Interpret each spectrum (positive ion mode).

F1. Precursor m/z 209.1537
MAJOR (>40%) | 209.1537 [C13H21O2+ (precursor)]
MODERATE (10-40%) | 146.0300; 151.1118 [C10H15O+ (C3H6O lost)]; 59.0499 [C3H7O+]; 147.1170 [C11H15+ (C2H6O2 lost)]; 80.9485; 84.9602; 149.0598; 153.0909 [C9H13O2+ (C4H8 lost)]
MINOR (<10%) | 107.0860 [C8H11+]; 133.1013 [C10H13+ (C3H8O2 lost)]; 57.0707 [C4H9+]; 193.1225 [C12H17O2+ (CH4 lost)]; 123.0806 [C8H11O+ (C5H10O lost)]; 125.0963 [C8H13O+ (C5H8O lost)]; 99.0445 [C5H7O2+]; 119.0857 [C9H11+ (C4H10O2 lost)]; 123.1170 [C9H15+ (C4H6O2 lost)]; 95.0860 [C7H11+]; 109.0651 [C7H9O+]; 121.1014 [C9H13+ (C4H8O2 lost)]; 109.1015 [C8H13+]; 93.0704 [C7H9+]; 81.0705 [C6H9+]; 105.0339 [C7H5O+]; 97.0653 [C6H9O+]; 175.1117 [C12H15O+ (CH6O lost)]; 135.0803 [C9H11O+ (C4H10O lost)]
Assignment: Ion C13H21O2+, likely [M+H]+ of C13H20O2; structure open. Retention 217 s.

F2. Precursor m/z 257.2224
MAJOR (>40%) | 212.1646 [C12H22NO2+ (C2H7N lost)]; 240.1959 [C14H26NO2+ (NH3 lost)]; 69.0342 [C4H5O+]; 195.1381
MODERATE (10-40%) | 149.1326 [C11H17+]; 81.0705 [C6H9+]; 159.1170; 95.0860 [C7H11+]; 177.1274; 67.0550 [C5H7+]; 93.0704 [C7H9+]; 194.1903 [C13H24N+ (CH5NO2 lost)]; 213.1679; 135.1170 [C10H15+]; 241.1993; 121.1015 [C9H13+]; 214.1797; 107.0859 [C8H11+]; 97.0653 [C6H9O+]; 69.0706 [C5H9+]; 109.1016 [C8H13+]; 97.1017 [C7H13+]
MINOR (<10%) | 113.0600 [C6H9O2+]; 177.1637 [C13H21+ (CH8N2O2 lost)]; 133.1014 [C10H13+]; 111.0807 [C7H11O+]; 74.0971 [C4H12N+]; 196.1412
Assignment: Tentative composition C14H29N2O2+. Retention 217 s.

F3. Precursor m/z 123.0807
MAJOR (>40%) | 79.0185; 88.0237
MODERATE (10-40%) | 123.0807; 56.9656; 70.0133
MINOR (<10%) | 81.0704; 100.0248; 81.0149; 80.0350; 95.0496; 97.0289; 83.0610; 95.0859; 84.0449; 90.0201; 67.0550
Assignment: The ion is C8H11O+. May be an in-source fragment. Retention 219 s.

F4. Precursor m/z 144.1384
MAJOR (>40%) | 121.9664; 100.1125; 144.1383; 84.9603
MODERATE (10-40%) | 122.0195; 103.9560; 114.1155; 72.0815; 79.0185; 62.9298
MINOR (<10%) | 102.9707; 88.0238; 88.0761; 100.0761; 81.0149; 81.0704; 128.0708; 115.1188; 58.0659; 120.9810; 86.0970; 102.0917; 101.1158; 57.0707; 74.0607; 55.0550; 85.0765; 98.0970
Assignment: Ion C8H18NO+, likely [M+H]+ of C8H17NO; structure open. Much of the strong signal is not assigned to this ion. Retention 220 s.

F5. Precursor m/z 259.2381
MAJOR (>40%) | 69.0342 [C4H5O+]; 214.1802 [C12H24NO2+ (C2H7N lost)]; 95.0860 [C7H11+]
MODERATE (10-40%) | 179.1430; 161.1326; 69.0705 [C5H9+]; 81.0705 [C6H9+]; 215.1641; 197.1539; 109.1016 [C8H13+]; 243.1593; 97.1017 [C7H13+]; 123.0807 [C8H11O+]; 83.0861 [C6H11+]; 121.1014 [C9H13+]; 67.0550 [C5H7+]; 85.0654 [C5H9O+]; 123.1171 [C9H15+]; 97.0652 [C6H9O+]
MINOR (<10%) | 119.0860 [C9H11+]; 74.0971 [C4H12N+]; 99.0811 [C6H11O+]; 215.1838; 135.1171 [C10H15+]; 180.1468; 215.0524; 57.0707 [C4H9+]; 107.0859 [C8H11+]
Assignment: Tentative composition C14H31N2O2+. The call may need more than this one scan. Retention 221 s.

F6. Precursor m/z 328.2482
MAJOR (>40%) | 193.1224; 293.2111 [C18H29O3+ (H2O + NH3 lost)]; 210.1489 [C12H20NO2+]; 292.2270 [C18H30NO2+ (2 H2O lost)]
MODERATE (10-40%) | 81.0341 [C5H5O+]; 83.0861 [C6H11+]; 275.2006 [C18H27O2+ (2 H2O + NH3 lost)]; 170.1176 [C9H16NO2+]; 95.0497 [C6H7O+]; 163.1118 [C11H15O+]; 175.1118 [C12H15O+]; 107.0859 [C8H11+]; 194.1257; 111.0808 [C7H11O+]; 125.0963 [C8H13O+]; 294.2145; 97.1017 [C7H13+]; 165.1275 [C11H17O+]; 293.2301; 81.0705 [C6H9+]; 71.0862 [C5H11+]
MINOR (<10%) | 93.0704 [C7H9+]; 67.0550 [C5H7+]; 157.1013 [C12H13+]; 147.1169 [C11H15+]; 123.0807 [C8H11O+]; 95.0861 [C7H11+]; 109.1016 [C8H13+]
Assignment: Tentative composition C18H34NO4+. Retention 221 s.

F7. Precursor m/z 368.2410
MAJOR (>40%) | 280.1519 [C13H23NNaO4+ (C5H12O lost)]; 368.2413 [C18H35NNaO5+ (precursor)]
MODERATE (10-40%) | 281.1559; 101.0603 [C5H9O2+]; 194.1152 [C9H17NNaO2+]; 81.0194 [CH5O4+]
MINOR (<10%) | 123.0807 [C8H11O+]; 175.1122 [C12H15O+]; 306.2062; 240.1211 [C10H19NNaO4+]; 123.0420 [C5H8NaO2+]; 89.0603; 97.0656 [C6H9O+]; 137.0578 [C6H10NaO2+]; 313.3265; 107.0499 [C7H7O+]; 203.7838; 125.0965 [C8H13O+]; 80.9486; 111.8817; 90.0916 [C4H12NO+]; 153.8107; 74.9217; 70.9204
Assignment: Tentative composition C18H35NNaO5+. This ion alone may not settle the call. Retention 222 s.

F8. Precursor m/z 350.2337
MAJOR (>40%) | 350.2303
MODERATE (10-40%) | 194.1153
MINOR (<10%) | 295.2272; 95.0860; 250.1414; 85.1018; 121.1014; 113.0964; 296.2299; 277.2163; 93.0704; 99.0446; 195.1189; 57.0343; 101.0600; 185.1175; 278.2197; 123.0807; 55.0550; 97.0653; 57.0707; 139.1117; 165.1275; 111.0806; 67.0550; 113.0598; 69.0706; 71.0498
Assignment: Fragments with one fitting formula: 165.1275 C11H17O+, 123.0807 C8H11O+, 121.1014 C9H13+, 113.0964 C7H13O+, 111.0806 C7H11O+, 101.0600 C5H9O2+, 99.0446 C5H7O2+, 97.0653 C6H9O+, 95.0860 C7H11+, 93.0704 C7H9+, 85.1018 C6H13+. Retention 223 s.

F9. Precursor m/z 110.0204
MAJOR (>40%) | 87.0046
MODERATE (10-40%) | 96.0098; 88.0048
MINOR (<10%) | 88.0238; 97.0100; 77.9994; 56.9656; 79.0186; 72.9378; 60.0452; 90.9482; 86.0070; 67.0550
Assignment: Reads as magnesium adduct ion (MgC2H4N3O+). This scan alone may not settle the call. Retention 223 s.

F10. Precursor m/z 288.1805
MAJOR (>40%) | 90.9772; 179.1068 [C11H15O2+]; 97.0653 [C6H9O+]; 101.0602 [C5H9O2+]
MODERATE (10-40%) | 111.0444 [C6H7O2+]; 111.0807 [C7H11O+]; 99.0446 [C5H7O2+]; 74.0971; 149.1325 [C11H17+]; 220.9347; 125.0964 [C8H13O+]; 57.0344 [C3H5O+]; 109.1014 [C8H13+]; 95.0863 [C7H11+]; 123.0809 [C8H11O+]; 113.0603 [C6H9O2+]; 115.0759 [C6H11O2+]; 119.0861 [C9H11+]; 107.0861 [C8H11+]; 55.0552 [C4H7+]; 121.1018 [C9H13+]; 97.1018 [C7H13+]; 69.0706 [C5H9+]; 189.1639; 153.0912 [C9H13O2+]; 151.1122 [C10H15O+]; 147.1171 [C11H15+]; 83.0863 [C6H11+]
Assignment: Tentative composition C14H26NO5+. Retention 223 s.

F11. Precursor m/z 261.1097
MAJOR (>40%) | 261.1097 [C13H18NaO4+ (precursor)]
MODERATE (10-40%) | 90.9772; 179.1430
MINOR (<10%) | 95.0860 [C7H11+]; 243.1598; 69.0706 [C5H9+]; 197.1537; 161.1323; 80.9485; 121.1013 [C9H13+]; 113.0600 [C6H9O2+]; 99.0809 [C6H11O+]; 109.1016 [C8H13+]; 123.0808 [C8H11O+]; 81.0705 [C6H9+]; 123.1171 [C9H15+]; 97.0654 [C6H9O+]; 91.8887; 141.0911 [C8H13O2+]; 71.0498 [C4H7O+]; 180.1465; 222.9388; 91.8863; 57.0343 [C3H5O+]; 87.0447 [C4H7O2+]; 165.0909 [C10H13O2+ (C3H5NaO2 lost)]; 103.1172; 205.1619
Assignment: Ion C13H18NaO4+, likely [M+Na]+ of C13H18O4; structure open. This ion alone may not settle the call. Retention 224 s.

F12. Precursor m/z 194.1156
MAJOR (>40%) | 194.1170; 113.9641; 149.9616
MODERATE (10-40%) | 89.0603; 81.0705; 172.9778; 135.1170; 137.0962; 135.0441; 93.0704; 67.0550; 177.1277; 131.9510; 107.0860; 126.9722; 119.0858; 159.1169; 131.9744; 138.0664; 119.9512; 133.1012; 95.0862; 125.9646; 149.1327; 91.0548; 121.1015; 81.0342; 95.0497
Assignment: Fragments with one fitting formula: 138.0664 C6H8N3O+, 95.0862 C7H11+, 89.0603 C4H9O2+, 81.0705 C6H9+. Often a marker: 89.0603 (polyethylene glycol unit); isomers are possible. Retention 224 s.

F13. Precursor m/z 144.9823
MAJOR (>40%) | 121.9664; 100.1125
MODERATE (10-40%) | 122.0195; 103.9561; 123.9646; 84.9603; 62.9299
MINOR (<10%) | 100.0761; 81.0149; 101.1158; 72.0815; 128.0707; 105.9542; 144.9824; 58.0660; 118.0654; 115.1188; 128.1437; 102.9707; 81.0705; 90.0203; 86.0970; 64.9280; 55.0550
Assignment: Likely inorganic or metal-containing ion. Retention 226 s.

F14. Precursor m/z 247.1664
MAJOR (>40%) | 124.0872 [C6H10N3+]
MINOR (<10%) | 125.0908; 224.9273; 247.1672 [C12H19N6+ (precursor)]; 113.0602; 148.0870; 207.1357; 95.0861; 165.1138; 59.0500; 169.1222; 109.1017; 218.1910; 83.0862; 101.0603; 97.0655; 88.0763
Assignment: The ion is C12H19N6+. This scan alone may not settle the call. Retention 227 s.

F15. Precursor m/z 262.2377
MAJOR (>40%) | 262.2377 [C14H32NO3+ (precursor)]
MODERATE (10-40%) | 214.2166 [C13H28NO+ (CH4O2 lost)]
MINOR (<10%) | 122.0814 [C4H12NO3+]; 74.0608 [C3H8NO+]; 88.0763 [C4H10NO+]; 215.2201; 58.0659 [C3H8N+]; 118.0866 [C5H12NO2+]; 56.0503 [C3H6N+]; 57.0707 [C4H9+]; 244.2269 [C14H30NO2+ (H2O lost)]; 86.0606 [C4H8NO+]; 90.9772; 71.0862 [C5H11+]; 85.1017 [C6H13+]; 80.9485; 60.0452; 57.0343; 109.0651; 69.0706; 97.1015; 123.1172; 81.0707; 59.0499
Assignment: Tentatively N,N-bis(2-hydroxyethyl)decan-1-amine oxide, CCCCCCCCCC[N+]([O-])(CCO)CCO or a related isomer (C14H31NO3, [M+H]+). Retention 228 s.
Ranked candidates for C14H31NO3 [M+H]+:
- N,N-bis(2-hydroxyethyl)decan-1-amine oxide, CCCCCCCCCC[N+]([O-])(CCO)CCO: 0.63
- something else: 0.37

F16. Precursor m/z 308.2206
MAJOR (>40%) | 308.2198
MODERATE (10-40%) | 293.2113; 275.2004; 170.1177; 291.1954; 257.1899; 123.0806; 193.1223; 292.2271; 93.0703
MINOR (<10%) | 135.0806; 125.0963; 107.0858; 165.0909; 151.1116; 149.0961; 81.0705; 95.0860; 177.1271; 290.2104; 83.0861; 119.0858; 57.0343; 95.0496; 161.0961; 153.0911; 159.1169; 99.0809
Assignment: Neutral losses: NH3 to 291.1954, H2O to 290.2104. Fragments with one fitting formula: 170.1177 C9H16NO2+, 159.1169 C12H15+, 149.0961 C10H13O+, 135.0806 C9H11O+, 125.0963 C8H13O+, 123.0806 C8H11O+, 119.0858 C9H11+, 107.0858 C8H11+, 99.0809 C6H11O+, 95.0860 C7H11+, 95.0496 C6H7O+, 93.0703 C7H9+, 83.0861 C6H11+, 81.0705 C6H9+. Retention 229 s.

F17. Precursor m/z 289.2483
MAJOR (>40%) | 226.1801 [C13H24NO2+ (C2H9NO lost)]
MODERATE (10-40%) | 90.9771; 255.1591; 227.1836; 180.1746 [C12H22N+]
MINOR (<10%) | 244.1903; 237.1485; 220.9352; 97.0652 [C6H9O+]; 107.0860 [C8H11+]; 95.0860 [C7H11+]; 208.1698 [C13H22NO+ (C2H11NO2 lost)]; 209.1538; 57.0343 [C3H5O+]; 81.0705 [C6H9+]; 93.0703 [C7H9+]; 149.1326 [C11H17+]; 181.1585 [C12H21O+]; 123.0807 [C8H11O+]; 139.1119 [C9H15O+]; 111.0806; 111.0444; 163.1482; 179.1071; 180.1099; 99.0445; 131.0856; 121.1012
Assignment: Tentative composition C15H33N2O3+. Retention 229 s.
Ranked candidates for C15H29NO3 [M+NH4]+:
- CCNC(=O)CCCCCCCCCCCC(=O)O (in silico): 0.04
- Gly-C13:0, CCCCCCCCCCCCC(=O)NCC(=O)O: 0.04
- CN(C)C(=O)CCCCCCCCCCCC(=O)O (in silico): 0.03
- something else: 0.89

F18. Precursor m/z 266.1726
MAJOR (>40%) | 266.1723 [C13H25NNaO3+ (precursor)]
MODERATE (10-40%) | 74.0971 [C4H12N+]
MINOR (<10%) | 123.0806 [C8H11O+]; 109.1015 [C8H13+]; 251.2002; 95.0860 [C7H11+]; 207.1353 [C11H20NaO2+ (C2H5NO lost)]; 233.1905; 133.1013 [C10H13+]; 99.0811 [C6H11O+]; 249.1853; 81.0706 [C6H9+]; 90.9772; 121.1016 [C9H13+]; 57.0707 [C4H9+]; 79.0549 [C6H7+]; 123.1169 [C9H15+]; 55.0550 [C4H7+]; 71.0861 [C5H11+]; 151.0754; 109.0650 [C7H9O+]; 67.0550 [C5H7+]; 249.1481; 251.1647; 147.1168 [C11H15+]; 119.0856 [C9H11+]; 83.0861 [C6H11+]; 138.1266 [C7H17NNa+]
Assignment: Ion C13H25NNaO3+, likely [M+Na]+ of C13H25NO3; structure open. This ion alone may not settle the call. Retention 229 s.

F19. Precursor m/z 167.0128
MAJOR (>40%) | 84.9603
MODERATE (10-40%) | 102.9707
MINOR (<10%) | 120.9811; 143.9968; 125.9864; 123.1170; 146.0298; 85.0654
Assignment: Likely inorganic or metal-containing ion. Retention 230 s.

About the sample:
Mass spectrometer: Q Exactive
Study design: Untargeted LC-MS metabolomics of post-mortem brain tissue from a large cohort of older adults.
Run type: blank
Dataset: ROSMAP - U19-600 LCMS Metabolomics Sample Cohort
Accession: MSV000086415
